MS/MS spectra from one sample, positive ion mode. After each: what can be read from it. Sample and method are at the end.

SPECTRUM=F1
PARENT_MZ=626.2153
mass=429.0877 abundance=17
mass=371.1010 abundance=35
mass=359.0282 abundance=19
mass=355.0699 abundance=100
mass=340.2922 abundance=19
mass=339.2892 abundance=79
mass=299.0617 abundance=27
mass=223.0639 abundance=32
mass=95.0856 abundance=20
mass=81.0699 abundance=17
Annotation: Small ions: 95.0856 C7H11+, 81.0699 C6H9+. The spectrum may be mixed. Retention 7.0 min. Collision energy 22.5.

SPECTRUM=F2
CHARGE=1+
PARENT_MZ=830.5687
mass=830.5679 abundance=5 annotation=precursor
mass=184.0734 abundance=100 annotation=C5H15NO4P+
Annotation: Best ion formula, uncertain: C48H81NO8P+. Class: Glycerophospholipids. Confidence 0.87. Retention 7.0 min. Collision energy 22.5.

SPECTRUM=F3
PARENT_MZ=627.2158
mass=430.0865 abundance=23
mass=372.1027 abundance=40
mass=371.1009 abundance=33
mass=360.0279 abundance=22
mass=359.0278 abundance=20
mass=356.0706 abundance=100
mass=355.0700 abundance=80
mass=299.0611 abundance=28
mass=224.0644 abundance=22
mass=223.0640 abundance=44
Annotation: Not annotated. The spectrum may be mixed. Retention 7.0 min. Collision energy 22.5.

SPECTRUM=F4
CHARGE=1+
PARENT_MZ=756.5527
mass=756.5543 abundance=5 annotation=precursor
mass=184.0733 abundance=100 annotation=C5H15NO4P+
Annotation: Likely formula C42H78NO8P ([M+H]+, ion C42H79NO8P+). Class: Glycerophospholipids. Confidence 0.87. Retention 7.1 min. Collision energy 22.5.

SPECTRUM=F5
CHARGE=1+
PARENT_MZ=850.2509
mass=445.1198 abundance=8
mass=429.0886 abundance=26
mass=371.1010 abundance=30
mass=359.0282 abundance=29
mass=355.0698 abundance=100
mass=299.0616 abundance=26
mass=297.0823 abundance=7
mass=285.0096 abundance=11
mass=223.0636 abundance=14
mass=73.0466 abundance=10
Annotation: Reads as siloxane background ion. Confidence 0.95. Retention 7.2 min. Collision energy 22.5.

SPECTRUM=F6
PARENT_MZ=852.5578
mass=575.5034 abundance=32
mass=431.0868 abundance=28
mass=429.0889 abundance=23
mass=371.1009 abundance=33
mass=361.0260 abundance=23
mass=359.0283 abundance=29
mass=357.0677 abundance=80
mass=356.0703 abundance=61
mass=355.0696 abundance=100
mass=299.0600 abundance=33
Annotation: Best ion formula, uncertain: C43H83NO13P+. The spectrum may be mixed. Retention 7.2 min. Collision energy 22.5.

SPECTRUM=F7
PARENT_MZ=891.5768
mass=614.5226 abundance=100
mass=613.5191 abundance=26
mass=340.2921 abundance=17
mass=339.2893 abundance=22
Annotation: Likely the lipid PI 37:4 (C46H81O13P, [M+NH4]+). The selected precursor is its M+1 isotope peak. Confidence 0.87. Retention 7.2 min. Collision energy 22.5.

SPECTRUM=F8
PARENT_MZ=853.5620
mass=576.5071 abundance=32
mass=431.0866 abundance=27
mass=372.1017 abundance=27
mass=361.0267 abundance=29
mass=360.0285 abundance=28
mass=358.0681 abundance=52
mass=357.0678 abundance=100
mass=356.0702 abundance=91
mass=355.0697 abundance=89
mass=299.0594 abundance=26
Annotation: Best ion formula, uncertain: C43H83NO13P+. The selected precursor is its M+1 isotope peak. The spectrum may be mixed. Retention 7.2 min. Collision energy 22.5.

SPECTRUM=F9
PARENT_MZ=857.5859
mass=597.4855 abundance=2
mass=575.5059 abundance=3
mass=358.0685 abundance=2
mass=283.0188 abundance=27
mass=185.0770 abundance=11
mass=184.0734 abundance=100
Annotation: Likely the lipid PC 42:9 (C50H82NO8P, [M+H]+). The selected precursor is its M+1 isotope peak. Confidence 0.77. Retention 7.2 min. Collision energy 22.5.

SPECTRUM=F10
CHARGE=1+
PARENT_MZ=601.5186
mass=601.5198 abundance=100 annotation=precursor
mass=339.2885 abundance=41 annotation=C21H39O3+
mass=265.2533 abundance=15 annotation=C18H33O+
mass=135.1163 abundance=7 annotation=C10H15+
mass=109.1014 abundance=13 annotation=C8H13+
mass=97.1013 abundance=13 annotation=C7H13+
mass=95.0854 abundance=30 annotation=C7H11+
mass=83.0856 abundance=14 annotation=C6H11+
mass=81.0700 abundance=21 annotation=C6H9+
mass=67.0545 abundance=7 annotation=C5H7+
Annotation: Best ion formula, uncertain: C39H69O4+. Retention 7.2 min. Collision energy 22.5.

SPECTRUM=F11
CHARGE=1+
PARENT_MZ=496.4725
mass=478.4606 abundance=15 annotation=C31H60NO2+ (loss of H2O)
mass=448.4498 abundance=3
mass=330.2339 abundance=3
mass=283.1758 abundance=3
mass=268.2639 abundance=12 annotation=C17H34NO+
mass=250.2529 abundance=100 annotation=C17H32N+
mass=238.2532 abundance=8 annotation=C16H32N+
mass=147.8424 abundance=3
mass=133.0863 abundance=3
mass=89.0599 abundance=3
Annotation: Tentatively the lipid Cer 31:1;O2 (C31H61NO3, [M+H]+). Confidence 0.52. Retention 7.3 min. Collision energy 22.5.

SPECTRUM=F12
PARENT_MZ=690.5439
mass=690.5434 abundance=8 annotation=precursor
mass=549.4789 abundance=10
mass=184.0734 abundance=100 annotation=C5H15NO4P+
Annotation: Likely the lipid PC O-30:1 (C38H76NO7P, [M+H]+). Confidence 0.87. Retention 7.3 min. Collision energy 22.5.

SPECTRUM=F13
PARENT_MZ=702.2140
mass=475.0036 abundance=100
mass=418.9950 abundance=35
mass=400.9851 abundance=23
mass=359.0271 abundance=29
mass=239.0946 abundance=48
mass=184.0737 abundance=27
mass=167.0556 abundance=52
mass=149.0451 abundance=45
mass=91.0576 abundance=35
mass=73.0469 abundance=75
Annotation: Reads as siloxane background ion. Confidence 0.95. Retention 7.3 min. Collision energy 22.5.

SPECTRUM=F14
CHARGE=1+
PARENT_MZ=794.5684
mass=794.5694 abundance=5 annotation=precursor
mass=340.2928 abundance=3
mass=339.2900 abundance=2
mass=184.0734 abundance=100 annotation=C5H15NO4P+
Annotation: Best ion formula, uncertain: C45H81NO8P+. Class: Glycerophospholipids. Confidence 0.82. Retention 7.6 min. Collision energy 22.5.

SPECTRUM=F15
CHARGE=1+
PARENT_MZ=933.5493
mass=933.5358 abundance=23 annotation=precursor
mass=673.5145 abundance=29
mass=558.0576 abundance=5
mass=512.9619 abundance=5
mass=283.0188 abundance=100 annotation=C6H13NaO9P+
mass=236.2772 abundance=4
mass=222.9763 abundance=5 annotation=C7H5NaO5P+
mass=184.0735 abundance=10 annotation=C9H12O4+•
mass=167.2053 abundance=5
mass=145.0036 abundance=6
Annotation: Likely the lipid PI 40:6 (C49H83O13P, [M+Na]+). Another ion of the same compound would help confirm this. Confidence 0.76. Retention 7.6 min. Collision energy 22.5.

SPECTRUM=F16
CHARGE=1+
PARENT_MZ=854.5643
mass=854.5601 abundance=31 annotation=precursor
mass=795.4922 abundance=54 annotation=C45H73NaO8P+ (loss of C3H9N)
mass=671.5007 abundance=100
mass=656.0864 abundance=7
mass=649.5179 abundance=7
mass=577.5124 abundance=25
mass=316.6878 abundance=6
mass=184.0736 abundance=7
mass=146.9823 abundance=28 annotation=C2H5NaO4P+
mass=86.0965 abundance=25 annotation=C5H12N+
Annotation: Likely the lipid PC 40:7 (C48H82NO8P, [M+Na]+). Another ion of the same compound would help confirm this. Confidence 0.81. Retention 7.6 min. Collision energy 22.5.

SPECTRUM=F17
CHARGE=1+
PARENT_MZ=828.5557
mass=828.5543 abundance=5 annotation=precursor
mass=769.4729 abundance=19
mass=730.5178 abundance=28
mass=671.4557 abundance=15
mass=645.4841 abundance=21
mass=551.5046 abundance=100 annotation=C35H67O4+
mass=547.4607 abundance=5
mass=184.0736 abundance=19
mass=146.9819 abundance=18 annotation=C2H5NaO4P+
mass=86.0967 abundance=9 annotation=C5H12N+
Annotation: Likely the lipid PC 38:6 (C46H80NO8P, [M+Na]+). Another ion of the same compound would help confirm this. Confidence 0.76. Retention 7.6 min. Collision energy 22.5.

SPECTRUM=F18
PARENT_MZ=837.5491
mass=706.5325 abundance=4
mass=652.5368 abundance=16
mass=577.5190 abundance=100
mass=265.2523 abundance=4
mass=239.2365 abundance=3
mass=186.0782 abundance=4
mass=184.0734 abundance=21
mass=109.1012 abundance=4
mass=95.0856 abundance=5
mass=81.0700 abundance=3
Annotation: [M+H]+ of PS 40:6, C46H78NO10P. The selected precursor is its M+1 isotope peak. Confidence 0.92. Retention 7.7 min. Collision energy 22.5.

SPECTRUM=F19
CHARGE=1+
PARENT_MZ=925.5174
mass=925.5169 abundance=89 annotation=precursor
mass=574.3098 abundance=11
mass=534.8721 abundance=14
mass=339.2887 abundance=13 annotation=C21H39O3+
mass=335.9128 abundance=11
mass=298.9918 abundance=100 annotation=C6H13KO9P+
mass=184.0751 abundance=13
mass=95.9302 abundance=11
mass=88.1124 abundance=52
mass=88.0023 abundance=12
Annotation: Likely the lipid PI 38:4 (C47H83O13P, [M+K]+). Another ion of the same compound would help confirm this. Confidence 0.85. Retention 7.7 min. Collision energy 22.5.

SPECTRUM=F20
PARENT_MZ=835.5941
mass=835.5973 abundance=8 annotation=precursor
mass=651.5350 abundance=91
mass=341.3079 abundance=5
mass=186.0777 abundance=16
mass=185.0769 abundance=25
mass=184.0734 abundance=100 annotation=C5H15NO4P+
mass=109.1015 abundance=3
mass=95.0856 abundance=3
mass=85.1013 abundance=3
mass=67.0544 abundance=3
Annotation: Best ion formula, uncertain: C47H84N2O8P+. Another ion of the same compound would help confirm this. Confidence 0.73. Retention 7.7 min. Collision energy 22.5.

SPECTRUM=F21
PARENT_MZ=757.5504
mass=185.0771 abundance=4
mass=184.0735 abundance=100 annotation=C5H15NO4P+
Annotation: Tentatively the lipid PE 36:4 (C41H74NO8P, [M+NH4]+). Another ion of the same compound would help confirm this. Confidence 0.57. Retention 7.8 min. Collision energy 22.5.

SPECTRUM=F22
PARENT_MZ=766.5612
mass=625.5181 abundance=26 annotation=C34H74O7P+
mass=577.5193 abundance=100 annotation=C37H69O4+
mass=339.2890 abundance=3
mass=265.2527 abundance=3
mass=239.2368 abundance=2
mass=109.1013 abundance=2
mass=95.0855 abundance=3
mass=81.0700 abundance=2
Annotation: Likely formula C40H77O10P ([M+NH4]+, ion C40H81NO10P+). Class: Glycerophospholipids. Confidence 0.90. The spectrum may be mixed. Retention 8.0 min. Collision energy 22.5.

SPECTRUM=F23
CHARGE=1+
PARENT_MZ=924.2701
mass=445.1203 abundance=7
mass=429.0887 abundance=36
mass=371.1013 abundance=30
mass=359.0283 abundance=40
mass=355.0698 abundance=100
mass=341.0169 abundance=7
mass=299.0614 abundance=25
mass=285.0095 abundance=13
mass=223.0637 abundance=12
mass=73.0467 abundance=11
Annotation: Reads as siloxane background ion. Confidence 0.95. Retention 8.0 min. Collision energy 22.5.

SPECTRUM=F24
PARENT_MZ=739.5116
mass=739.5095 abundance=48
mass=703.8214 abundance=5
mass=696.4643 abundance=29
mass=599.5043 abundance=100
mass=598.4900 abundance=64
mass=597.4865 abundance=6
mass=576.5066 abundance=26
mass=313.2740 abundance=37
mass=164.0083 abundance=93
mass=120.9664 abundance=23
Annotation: Likely the lipid PE 34:2 (C39H74NO8P, [M+Na]+). The selected precursor is its M+1 isotope peak. Confidence 0.82. Retention 8.2 min. Collision energy 22.5.

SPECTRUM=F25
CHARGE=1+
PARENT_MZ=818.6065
mass=818.6060 abundance=8 annotation=precursor
mass=677.5417 abundance=11
mass=635.5002 abundance=4
mass=184.0734 abundance=100 annotation=C5H15NO4P+
mass=102.1278 abundance=6 annotation=C6H16N+
mass=86.0967 abundance=4 annotation=C5H12N+
Annotation: Likely formula C48H84NO7P ([M+H]+, ion C48H85NO7P+). Class: Glycerophospholipids. Confidence 0.87. The spectrum may be mixed. Retention 8.2 min. Collision energy 22.5.

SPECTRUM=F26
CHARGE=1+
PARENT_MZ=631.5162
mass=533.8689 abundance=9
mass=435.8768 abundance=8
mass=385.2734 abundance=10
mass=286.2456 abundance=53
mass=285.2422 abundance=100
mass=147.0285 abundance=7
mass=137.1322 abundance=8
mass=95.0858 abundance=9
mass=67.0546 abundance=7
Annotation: Best ion formula, uncertain: C39H68NO5+. Retention 8.4 min. Collision energy 22.5.

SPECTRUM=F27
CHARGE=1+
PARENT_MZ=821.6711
mass=734.5706 abundance=15 annotation=C40H81NO8P+ (loss of C5H13N)
mass=184.0735 abundance=100 annotation=C5H15NO4P+
Annotation: Tentatively the lipid PC 37:0 (C45H90NO8P, [M+NH4]+). Confidence 0.62. Retention 8.6 min. Collision energy 22.5.

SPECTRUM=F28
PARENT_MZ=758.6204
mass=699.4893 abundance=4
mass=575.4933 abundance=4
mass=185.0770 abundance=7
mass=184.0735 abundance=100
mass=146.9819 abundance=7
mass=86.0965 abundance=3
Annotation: Likely the lipid SM 38:2;O2 (C43H85N2O6P, [M+H]+). The selected precursor is its M+1 isotope peak. Confidence 0.79. The spectrum may be mixed. Retention 8.6 min. Collision energy 22.5.

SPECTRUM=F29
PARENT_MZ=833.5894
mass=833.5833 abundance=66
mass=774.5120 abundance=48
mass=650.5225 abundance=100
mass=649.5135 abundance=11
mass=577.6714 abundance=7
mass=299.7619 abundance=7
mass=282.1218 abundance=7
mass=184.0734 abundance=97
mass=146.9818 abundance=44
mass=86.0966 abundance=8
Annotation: Composition C46H84NNaO8P+; not identified further. Class: Glycerophospholipids. The selected precursor is its M+1 isotope peak. Confidence 0.93. Retention 8.6 min. Collision energy 22.5.

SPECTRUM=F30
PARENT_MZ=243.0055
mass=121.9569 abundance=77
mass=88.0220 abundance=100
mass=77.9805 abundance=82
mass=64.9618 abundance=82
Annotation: Reads as inorganic or metal-containing ion. Confidence 0.65. Retention 8.6 min. Collision energy 22.5.

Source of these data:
Source: Homo sapiens
Instrument: Thermo Q Exactive Orbitrap
Sample metadata: material: HepG2 cells; strain: HepG2; method: Reversed phase; Acquity CSH C18 (100 x 2.1mm, 1.7um); time: 24 h; treatment: untreated control
Study: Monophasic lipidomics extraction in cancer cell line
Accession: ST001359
